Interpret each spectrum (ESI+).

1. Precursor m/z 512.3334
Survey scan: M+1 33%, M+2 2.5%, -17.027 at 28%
456.289 13
385.336 3
385.321 3
384.820 4
384.466 7
384.326 24
384.105 2
383.346 5
383.310 100
323.168 3
230.196 2
229.195 3
169.027 11 C4H10O5P+
156.152 4
155.143 18 C10H19O+ (piece *C(=O)CCCCCCCCC)
137.134 9 C10H17+
Result: Likely CCCCCCCCCC(=O)OCC(COP(=O)(O)OC)OC(=O)CCCCCCCCC (C24H47O8P, [M+NH4]+). This scan alone may not settle the call. (p = 0.77). RT = 132 s CE 20.
Possible structures for C24H47O8P [M+NH4]+ (probability): CCCCCCCCCC(=O)OCC(COP(=O)(O)OC)OC(=O)CCCCCCCCC: 0.77; something else: 0.23

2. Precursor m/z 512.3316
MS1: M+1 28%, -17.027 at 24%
394.247 2
385.776 2
384.327 13
384.310 24 C22H42NO4+ (C2H9O4P lost)
383.315 100 C23H43O4+ (CH8NO4P lost)
230.198 3
229.179 7 C13H25O3+
184.085 3
170.028 2
169.026 21 C4H10O5P+
156.145 2
155.144 24 C10H19O+
Result: Ion formula probably C24H51NO8P+. (p = 0.83). RT = 133 s CE 20.

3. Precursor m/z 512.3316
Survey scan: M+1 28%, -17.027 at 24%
385.320 4
384.317 20
384.221 3
383.309 100
358.195 2
323.160 5
235.120 2
229.188 17
229.168 3
170.035 3
169.033 4
169.018 4
156.144 5
155.144 44 C10H19O+ (piece *C(=O)CCCCCCCCC)
112.999 8 CH6O4P+
Result: Likely CCCCCCCCCC(=O)OCC(COP(=O)(O)OC)OC(=O)CCCCCCCCC (C24H47O8P, [M+NH4]+). (p = 0.81). RT = 133 s CE 20.
Possible structures for C24H47O8P [M+NH4]+ (probability): CCCCCCCCCC(=O)OCC(COP(=O)(O)OC)OC(=O)CCCCCCCCC: 0.81; something else: 0.19

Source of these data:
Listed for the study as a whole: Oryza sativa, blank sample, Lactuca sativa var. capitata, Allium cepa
Acquired on: Waters Xevo G2 Q-Tof
Sample metadata: strain: B01167; organism: Glycine soja; tissue: seed; biomaterial provider: National BioResource Project
Dataset: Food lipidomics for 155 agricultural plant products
